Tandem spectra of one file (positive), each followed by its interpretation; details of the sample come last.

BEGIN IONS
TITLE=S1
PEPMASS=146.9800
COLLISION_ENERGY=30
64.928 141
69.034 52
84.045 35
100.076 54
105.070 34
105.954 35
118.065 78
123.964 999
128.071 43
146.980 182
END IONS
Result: Reads as inorganic or metal-containing ion. Confidence 0.80. It comes off at 13.2 min.

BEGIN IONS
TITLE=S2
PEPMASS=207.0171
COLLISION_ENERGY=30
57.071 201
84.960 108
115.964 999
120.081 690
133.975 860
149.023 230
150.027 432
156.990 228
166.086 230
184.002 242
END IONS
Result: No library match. No confident formula. Fragments with one fitting formula: 149.023 C8H5O3+. It comes off at 13.2 min.

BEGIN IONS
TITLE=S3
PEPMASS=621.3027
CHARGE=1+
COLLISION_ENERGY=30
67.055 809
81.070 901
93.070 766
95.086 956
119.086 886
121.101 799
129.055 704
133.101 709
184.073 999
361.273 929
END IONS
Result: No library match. No confident formula. Fragments with one fitting formula: 133.101 C10H13+, 129.055 C6H9O3+, 121.101 C9H13+, 119.086 C9H11+, 95.086 C7H11+, 93.070 C7H9+, 81.070 C6H9+, 67.055 C5H7+. It comes off at 13.5 min.

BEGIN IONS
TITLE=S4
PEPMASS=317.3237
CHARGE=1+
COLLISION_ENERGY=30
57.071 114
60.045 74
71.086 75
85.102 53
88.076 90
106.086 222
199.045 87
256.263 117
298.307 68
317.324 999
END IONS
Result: The ion is C19H42NO2+. The selected precursor is its M+1 isotope peak. Confidence 0.98. It comes off at 13.3 min.

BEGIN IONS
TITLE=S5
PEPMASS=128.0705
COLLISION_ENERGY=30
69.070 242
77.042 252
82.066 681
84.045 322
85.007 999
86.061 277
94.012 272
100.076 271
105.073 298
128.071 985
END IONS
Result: The ion is C6H10NO2+. It comes off at 13.2 min.

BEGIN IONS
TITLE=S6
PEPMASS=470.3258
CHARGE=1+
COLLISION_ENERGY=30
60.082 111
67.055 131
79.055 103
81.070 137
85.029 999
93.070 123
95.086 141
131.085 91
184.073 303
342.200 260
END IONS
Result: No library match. Ranked ion formulas (unconfirmed): C29H44NO4+ (score 0.86, explains 66%). If C29H44NO4+: main product ions: 131.085 C10H11+, 95.086 C7H11+, 93.070 C7H9+, 85.029 C4H5O2+, 81.070 C6H9+, 79.055 C6H7+, 67.055 C5H7+, 60.082 C3H10N+. It comes off at 13.3 min.

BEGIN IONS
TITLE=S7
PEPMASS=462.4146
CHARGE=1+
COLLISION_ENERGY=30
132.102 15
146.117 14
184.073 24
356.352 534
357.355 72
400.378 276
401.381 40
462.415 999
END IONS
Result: Likely formula C26H55NO5 ([M+H]+, ion C26H56NO5+). It comes off at 13.4 min.

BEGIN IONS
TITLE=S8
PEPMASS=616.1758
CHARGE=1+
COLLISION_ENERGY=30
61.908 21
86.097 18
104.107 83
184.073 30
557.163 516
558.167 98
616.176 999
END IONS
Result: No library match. Ranked ion formulas (unconfirmed): C35H29F3NO4S+ (score 0.20, explains 84%). Fragments with one fitting formula: 104.107 C5H14NO+. It comes off at 13.5 min.

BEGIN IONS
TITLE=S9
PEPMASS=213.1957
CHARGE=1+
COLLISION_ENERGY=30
57.071 65 C4H9+
88.076 50 C4H10NO+
125.964 30
127.076 39
131.930 59
149.940 245
167.951 37
172.169 999 C10H22NO+ (C2H3N lost)
172.957 41
173.173 77
END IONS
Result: Ion formula probably C12H25N2O+. This ion alone may not settle the call. Confidence 0.89. The spectrum may be mixed. It comes off at 13.2 min.

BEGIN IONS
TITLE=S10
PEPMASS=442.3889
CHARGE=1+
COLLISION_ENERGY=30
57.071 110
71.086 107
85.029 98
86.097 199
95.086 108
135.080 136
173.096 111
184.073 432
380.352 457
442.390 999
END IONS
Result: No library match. No confident formula. Fragments with one fitting formula: 135.080 C9H11O+, 95.086 C7H11+, 86.097 C5H12N+, 85.029 C4H5O2+, 71.086 C5H11+. It comes off at 13.4 min.

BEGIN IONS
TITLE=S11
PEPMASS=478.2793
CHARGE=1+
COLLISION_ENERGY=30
57.071 441 C4H9+
86.097 47
135.080 176 C9H11O+
159.101 999 C8H15O3+
160.104 35
173.096 143 C12H13O+
184.073 96
209.117 483 C12H17O3+
250.177 65
337.274 72 C21H37O3+
END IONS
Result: Ion formula probably C26H40NO7+. Confidence 0.59. It comes off at 13.3 min.

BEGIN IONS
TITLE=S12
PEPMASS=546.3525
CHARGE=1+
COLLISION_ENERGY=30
86.097 184 C5H12N+
88.040 67 C3H6NO2+
104.107 999 C5H14NO+
105.110 43
146.982 261 C2H5NaO4P+
184.073 48
341.305 122
486.267 43
487.279 679 C23H45NaO7P+ (C3H9N lost)
488.282 99
END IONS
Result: Likely formula C26H54NO7P ([M+Na]+, ion C26H54NNaO7P+). Class: Glycerophospholipids. Confidence 0.96. It comes off at 13.5 min.

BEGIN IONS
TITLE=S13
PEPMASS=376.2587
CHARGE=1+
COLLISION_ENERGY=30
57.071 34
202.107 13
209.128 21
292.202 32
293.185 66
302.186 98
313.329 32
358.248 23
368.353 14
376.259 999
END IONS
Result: [M+H]+ of C21H33N3O3, probably CC(C)(C)C(=O)Nc1cc(NC(=O)C(C)(C)C)cc(NC(=O)C(C)(C)C)c1. It comes off at 13.5 min.

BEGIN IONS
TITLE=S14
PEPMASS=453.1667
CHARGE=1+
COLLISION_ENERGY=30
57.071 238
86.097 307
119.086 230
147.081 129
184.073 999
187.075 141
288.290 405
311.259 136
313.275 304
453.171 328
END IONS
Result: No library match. No confident formula. Fragments with one fitting formula: 119.086 C9H11+. It comes off at 13.3 min.

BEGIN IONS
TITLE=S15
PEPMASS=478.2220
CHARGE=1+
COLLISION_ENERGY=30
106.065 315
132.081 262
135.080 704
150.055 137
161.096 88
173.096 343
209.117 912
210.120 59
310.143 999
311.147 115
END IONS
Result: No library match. No confident formula. Fragments with one fitting formula: 150.055 C8H8NO2+, 135.080 C9H11O+, 132.081 C9H10N+, 106.065 C7H8N+. It comes off at 13.4 min.

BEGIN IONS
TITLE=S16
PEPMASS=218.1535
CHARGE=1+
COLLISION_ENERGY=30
132.081 58 C9H10N+ (C5H10O lost)
144.081 112 C10H10N+ (C4H10O lost)
153.937 54
158.096 235 C11H12N+ (C3H8O lost)
162.091 51 C10H12NO+ (C4H8 lost)
173.120 45 C12H15N+•
176.107 69 C11H14NO+ (C3H6 lost)
188.143 48 C13H18N+ (CH2O lost)
200.143 175 C14H18N+ (H2O lost)
218.154 999 C14H20NO+ precursor
END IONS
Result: Likely formula C14H19NO ([M+H]+, ion C14H20NO+). Confidence 0.87. It comes off at 13.3 min.

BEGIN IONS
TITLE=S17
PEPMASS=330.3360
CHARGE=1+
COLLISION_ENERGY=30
57.071 8 C4H9+
70.066 6
71.086 7 C5H11+
88.076 20
98.984 10
102.092 6
106.086 27
312.325 35
330.336 999 C20H44NO2+ precursor
END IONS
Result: The ion is C20H44NO2+. Confidence 1.00. It comes off at 13.4 min.

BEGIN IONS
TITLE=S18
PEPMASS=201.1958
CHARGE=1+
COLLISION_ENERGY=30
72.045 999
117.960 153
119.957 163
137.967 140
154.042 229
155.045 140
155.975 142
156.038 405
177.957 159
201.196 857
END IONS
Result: Likely formula C11H24N2O ([M+H]+, ion C11H25N2O+). It comes off at 13.2 min.

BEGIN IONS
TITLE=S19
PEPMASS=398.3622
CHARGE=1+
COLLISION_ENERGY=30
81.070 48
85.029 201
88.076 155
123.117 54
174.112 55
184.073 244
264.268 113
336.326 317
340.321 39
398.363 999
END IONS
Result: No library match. No confident formula. Fragments with one fitting formula: 123.117 C9H15+, 88.076 C4H10NO+, 85.029 C4H5O2+, 81.070 C6H9+. It comes off at 13.3 min.

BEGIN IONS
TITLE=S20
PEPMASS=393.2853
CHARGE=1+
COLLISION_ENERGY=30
376.259 999 C21H34N3O3+ (NH3 lost)
377.262 169
END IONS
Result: Ion formula probably C21H37N4O3+. Confidence 0.68. It comes off at 13.5 min.
Possible structures for C21H33N3O3 [M+NH4]+ (probability): CC(C)(C)C(=O)Nc1cc(NC(=O)C(C)(C)C)cc(NC(=O)C(C)(C)C)c1 (0.30); CC(C)(C)C(=O)Nc1ccc(NC(=O)C(C)(C)C)c(NC(=O)C(C)(C)C)c1 (0.05); other (0.65)

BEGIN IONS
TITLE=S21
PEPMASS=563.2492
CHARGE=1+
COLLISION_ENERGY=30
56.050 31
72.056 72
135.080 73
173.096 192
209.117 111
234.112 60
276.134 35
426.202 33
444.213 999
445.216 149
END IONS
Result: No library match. No confident formula. Fragments with one fitting formula: 173.096 C12H13O+, 135.080 C9H11O+, 72.056 C2H6N3+. It comes off at 13.4 min.

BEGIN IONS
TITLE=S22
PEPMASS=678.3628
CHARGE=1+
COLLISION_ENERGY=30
135.080 999 C9H11O+
136.084 44
173.096 100 C12H13O+
184.073 30
191.106 33
209.117 994 C12H17O3+
210.120 61
325.179 190
493.258 156 C30H37O6+
494.261 27
END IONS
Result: [M+NH4]+ of C39H48O9; best candidate, uncertain: CC(C)(c1ccc(OCC(O)CO)cc1)c1ccc(OCC(O)COc2ccc(C(C)(C)c3ccc(OCC(O)CO)cc3)cc2)cc1. Class: Benzene and substituted derivatives. Confidence 0.56. It comes off at 13.3 min.
Possible structures for C39H48O9 [M+NH4]+ (probability): CC(C)(c1ccc(OCC(O)CO)cc1)c1ccc(OCC(O)COc2ccc(C(C)(C)c3ccc(OCC(O)CO)cc3)cc2)cc1 (0.56); COC(O)COc1ccc(C(C)(C)c2ccc(OCC(O)COc3ccc(C(C)(C)c4ccc(OCC(O)OC)cc4)cc3)cc2)cc1 (0.09); other (0.35)

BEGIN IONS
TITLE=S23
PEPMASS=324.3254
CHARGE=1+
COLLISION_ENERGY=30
57.071 66 C4H9+
58.066 329 C3H8N+
59.074 71
69.070 91 C5H9+
83.086 113 C6H11+
95.086 73 C7H11+
97.101 123 C7H13+
111.117 76 C8H15+
282.279 90
324.326 999 C21H42NO+ precursor
END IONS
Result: Ion formula probably C21H42NO+. Confidence 0.63. It comes off at 13.5 min.

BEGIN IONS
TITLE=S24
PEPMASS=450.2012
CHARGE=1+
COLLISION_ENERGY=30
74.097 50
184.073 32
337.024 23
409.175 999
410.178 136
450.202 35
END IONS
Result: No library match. No confident formula. Fragments with one fitting formula: 74.097 C4H12N+. It comes off at 13.5 min.

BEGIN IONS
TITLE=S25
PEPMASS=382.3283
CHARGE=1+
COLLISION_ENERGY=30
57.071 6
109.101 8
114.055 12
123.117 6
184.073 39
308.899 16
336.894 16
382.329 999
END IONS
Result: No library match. No confident formula. Fragments with one fitting formula: 123.117 C9H15+, 114.055 C5H8NO2+, 109.101 C8H13+. It comes off at 13.2 min.

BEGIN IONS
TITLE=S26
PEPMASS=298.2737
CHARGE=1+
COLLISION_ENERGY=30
57.071 730 C4H9+
71.086 641 C5H11+
81.070 330 C6H9+
83.086 331 C6H11+
85.102 325 C6H13+
95.086 366 C7H11+
97.101 327 C7H13+
184.099 999
185.105 402
256.263 856 C16H34NO+ (C2H2O lost)
END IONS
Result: The ion is C18H36NO2+. Confidence 0.98. It comes off at 13.5 min.

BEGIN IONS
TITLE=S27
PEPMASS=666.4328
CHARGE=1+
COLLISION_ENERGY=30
86.097 41 C5H12N+
184.073 999 C5H15NO4P+
185.077 29
END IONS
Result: Likely the lipid PC 25:1;O2 (C33H64NO10P, [M+H]+). Confidence 0.83. It comes off at 13.4 min.

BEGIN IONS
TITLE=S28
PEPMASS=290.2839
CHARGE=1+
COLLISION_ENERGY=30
57.071 63 C4H9+
71.086 54 C5H11+
80.050 473 C5H6N+
81.053 10
81.070 13
85.102 38 C6H13+
106.086 13
247.182 10
273.184 22
290.284 999 C20H36N+ precursor
END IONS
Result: Tentatively 1-pentadecylpyridin-1-ium, CCCCCCCCCCCCCCC[n+]1ccccc1 or a related isomer (C20H36N, [M]+). Class: Pyridines and derivatives. Confidence 0.57. It comes off at 13.5 min.
Possible structures for C20H36N [M]+ (probability): 1-pentadecylpyridin-1-ium, CCCCCCCCCCCCCCC[n+]1ccccc1 (0.57); other (0.43)

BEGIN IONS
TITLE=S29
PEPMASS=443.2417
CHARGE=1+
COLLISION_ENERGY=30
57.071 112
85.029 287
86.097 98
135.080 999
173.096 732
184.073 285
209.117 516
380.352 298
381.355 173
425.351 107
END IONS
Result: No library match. No confident formula. Fragments with one fitting formula: 135.080 C9H11O+, 86.097 C5H12N+, 85.029 C4H5O2+. It comes off at 13.3 min.

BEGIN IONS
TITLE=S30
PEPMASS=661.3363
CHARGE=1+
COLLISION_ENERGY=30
107.049 24
135.080 999 C9H11O+
136.084 47
173.096 99 C12H13O+
184.073 35
191.106 29
209.117 719 C12H17O3+
210.120 47
325.179 124
493.258 45
END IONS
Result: [M+H]+ of C39H48O9; best candidate, uncertain: CC(C)(c1ccc(OCC(O)CO)cc1)c1ccc(OCC(O)COc2ccc(C(C)(C)c3ccc(OCC(O)CO)cc3)cc2)cc1. Class: Benzene and substituted derivatives. Confidence 0.66. It comes off at 13.3 min.
Possible structures for C39H48O9 [M+H]+ (probability): CC(C)(c1ccc(OCC(O)CO)cc1)c1ccc(OCC(O)COc2ccc(C(C)(C)c3ccc(OCC(O)CO)cc3)cc2)cc1 (0.66); COC(O)COc1ccc(C(C)(C)c2ccc(OCC(O)COc3ccc(C(C)(C)c4ccc(OCC(O)OC)cc4)cc3)cc2)cc1 (0.11); other (0.23)

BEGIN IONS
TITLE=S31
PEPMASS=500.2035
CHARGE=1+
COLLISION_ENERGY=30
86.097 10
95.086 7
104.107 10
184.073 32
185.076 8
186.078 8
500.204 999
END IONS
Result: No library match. No confident formula. Fragments with one fitting formula: 104.107 C5H14NO+, 95.086 C7H11+, 86.097 C5H12N+. It comes off at 13.4 min.

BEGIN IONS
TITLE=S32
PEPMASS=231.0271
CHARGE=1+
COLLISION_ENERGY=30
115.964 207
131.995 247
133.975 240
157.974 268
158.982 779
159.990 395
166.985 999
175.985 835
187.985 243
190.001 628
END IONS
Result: Reads as inorganic or metal-containing ion. Confidence 0.80. It comes off at 13.5 min.

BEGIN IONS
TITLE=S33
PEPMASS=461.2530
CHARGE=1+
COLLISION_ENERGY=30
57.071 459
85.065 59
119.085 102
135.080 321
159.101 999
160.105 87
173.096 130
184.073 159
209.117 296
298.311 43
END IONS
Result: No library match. No confident formula. Fragments with one fitting formula: 159.101 C8H15O3+, 135.080 C9H11O+, 119.085 C9H11+, 85.065 C5H9O+. It comes off at 13.3 min.

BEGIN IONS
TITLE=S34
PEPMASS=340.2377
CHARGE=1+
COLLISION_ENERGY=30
57.071 180 C4H9+
72.045 307 C3H6NO+
147.092 333 C9H11N2+
183.092 402 C12H11N2+
211.086 456 C13H11N2O+
255.136 659 C15H17N3O+•
256.144 999
267.123 280
267.185 860
309.232 306
END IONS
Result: Ion formula probably C21H30N3O+. Confidence 0.63. It comes off at 13.3 min.

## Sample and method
Species: Mus musculus
MS platform: Thermo Q Exactive Orbitrap
Treatment: unilateral ischemia-reperfusion (UIR)
Method: positive mode
Strain: C57BL/6
Time: day 21 after surgery
Material: kidney
Sample: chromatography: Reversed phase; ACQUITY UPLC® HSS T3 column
Data set: The metabolomic resetting effect of FG4592 in AKI to CKD transition-day 21
Accession: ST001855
